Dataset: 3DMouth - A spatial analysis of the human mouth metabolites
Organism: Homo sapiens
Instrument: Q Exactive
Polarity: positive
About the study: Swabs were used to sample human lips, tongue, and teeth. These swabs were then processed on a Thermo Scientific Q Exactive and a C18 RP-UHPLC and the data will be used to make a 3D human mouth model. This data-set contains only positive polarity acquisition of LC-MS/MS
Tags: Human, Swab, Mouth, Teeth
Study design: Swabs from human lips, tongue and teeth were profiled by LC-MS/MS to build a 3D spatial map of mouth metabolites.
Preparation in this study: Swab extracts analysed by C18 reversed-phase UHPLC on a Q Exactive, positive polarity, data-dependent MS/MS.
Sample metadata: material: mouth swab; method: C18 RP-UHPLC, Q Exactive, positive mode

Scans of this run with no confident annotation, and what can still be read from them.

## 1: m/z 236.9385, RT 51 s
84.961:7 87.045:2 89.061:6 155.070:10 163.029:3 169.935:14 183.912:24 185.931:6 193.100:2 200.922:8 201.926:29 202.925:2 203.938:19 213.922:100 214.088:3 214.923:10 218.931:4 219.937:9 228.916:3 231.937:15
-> Likely inorganic or metal-containing ion. Confidence 0.80.

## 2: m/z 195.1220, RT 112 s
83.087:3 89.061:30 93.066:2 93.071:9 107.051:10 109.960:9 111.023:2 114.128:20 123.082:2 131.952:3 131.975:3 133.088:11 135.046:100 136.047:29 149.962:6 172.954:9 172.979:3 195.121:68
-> The ion is C11H16NO2+. What was isolated is the M+1 isotope of that ion. Confidence 0.91.

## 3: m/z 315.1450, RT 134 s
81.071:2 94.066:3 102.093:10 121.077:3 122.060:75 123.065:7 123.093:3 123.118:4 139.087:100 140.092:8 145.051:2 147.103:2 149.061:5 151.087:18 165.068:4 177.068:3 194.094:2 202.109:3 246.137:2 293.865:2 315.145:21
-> Low-mass fragments fit 102.093 C5H12NO+. Formula candidates: C16H19N4O3+ 0.46.

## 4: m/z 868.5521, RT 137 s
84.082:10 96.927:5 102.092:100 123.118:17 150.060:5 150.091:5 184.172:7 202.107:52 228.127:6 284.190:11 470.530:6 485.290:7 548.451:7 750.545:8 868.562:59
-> Low-mass fragments fit 123.118 C9H15+, 84.082 C5H10N+.

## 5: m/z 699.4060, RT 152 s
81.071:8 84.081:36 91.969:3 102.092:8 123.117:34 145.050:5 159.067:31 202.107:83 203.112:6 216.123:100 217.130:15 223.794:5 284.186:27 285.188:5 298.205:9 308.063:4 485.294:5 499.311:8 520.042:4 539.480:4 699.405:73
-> Low-mass fragments fit 84.081 C5H10N+, 81.071 C6H9+. Commonly read as 84.081 (lysine or pipecolate immonium), though other structures fit.

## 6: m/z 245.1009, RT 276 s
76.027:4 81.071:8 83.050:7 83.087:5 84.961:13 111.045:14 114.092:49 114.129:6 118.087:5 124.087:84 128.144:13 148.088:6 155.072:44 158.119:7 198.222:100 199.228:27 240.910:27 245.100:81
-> Low-mass fragments fit 81.071 C6H9+.

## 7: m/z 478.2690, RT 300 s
78.983:4 95.053:4 99.111:3 129.057:4[C6H9O3+] 155.072:20[C8H11O3+] 173.084:5 200.238:5[C13H30N+] 210.214:4 242.284:100[C16H36N+] 243.290:19 298.720:4 433.216:7
-> Best ion formula, uncertain: C22H40NO10+. A better scan would help confirm this. Confidence 0.64.

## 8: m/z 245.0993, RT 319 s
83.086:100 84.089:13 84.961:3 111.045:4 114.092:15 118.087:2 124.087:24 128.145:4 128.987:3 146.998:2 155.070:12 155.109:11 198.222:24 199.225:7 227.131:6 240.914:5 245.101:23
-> Low-mass fragments fit 155.109 C9H15O2+, 83.086 C6H11+.
